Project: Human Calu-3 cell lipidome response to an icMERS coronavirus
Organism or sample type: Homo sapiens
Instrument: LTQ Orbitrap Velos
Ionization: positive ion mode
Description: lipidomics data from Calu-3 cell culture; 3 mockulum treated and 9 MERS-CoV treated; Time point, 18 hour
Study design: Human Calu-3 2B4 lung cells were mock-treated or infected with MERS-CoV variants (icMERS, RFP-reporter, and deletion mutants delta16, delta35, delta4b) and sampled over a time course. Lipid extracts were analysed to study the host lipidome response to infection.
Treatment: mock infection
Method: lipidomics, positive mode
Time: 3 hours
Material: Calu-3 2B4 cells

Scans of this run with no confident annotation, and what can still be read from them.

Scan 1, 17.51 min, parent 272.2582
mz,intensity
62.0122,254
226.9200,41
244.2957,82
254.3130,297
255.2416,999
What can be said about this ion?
Composition C16H34NO2+; not identified further. A better scan would help confirm this. Some main peaks are unassigned, so the spectrum may be mixed.

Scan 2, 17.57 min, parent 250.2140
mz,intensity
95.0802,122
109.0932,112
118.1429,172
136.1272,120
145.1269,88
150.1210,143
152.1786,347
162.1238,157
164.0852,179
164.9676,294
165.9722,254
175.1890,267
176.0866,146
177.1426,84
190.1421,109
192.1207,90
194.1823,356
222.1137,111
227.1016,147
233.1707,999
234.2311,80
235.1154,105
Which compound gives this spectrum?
Best ion formula, uncertain: C14H29NNaO+. This ion alone may not settle the call.

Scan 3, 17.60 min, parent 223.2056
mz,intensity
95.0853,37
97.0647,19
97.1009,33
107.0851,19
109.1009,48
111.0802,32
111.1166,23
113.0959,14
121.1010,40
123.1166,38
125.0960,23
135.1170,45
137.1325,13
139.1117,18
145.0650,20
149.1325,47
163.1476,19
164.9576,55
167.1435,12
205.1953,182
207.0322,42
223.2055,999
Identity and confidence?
Ion C15H27O+, likely [M+H]+ of C15H26O; structure open.
Fragment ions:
  223.2055 = precursor
  205.1953 = C15H25+
  167.1435 = C11H19O+
  163.1476 = C12H19+
  149.1325 = C11H17+
  139.1117 = C9H15O+
  137.1325 = C10H17+
  135.1170 = C10H15+
  125.0960 = C8H13O+
  123.1166 = C9H15+
  121.1010 = C9H13+
  113.0959 = C7H13O+
  111.1166 = C8H15+
  111.0802 = C7H11O+
  109.1009 = C8H13+
  107.0851 = C8H11+
  97.1009 = C7H13+
  97.0647 = C6H9O+
  95.0853 = C7H11+
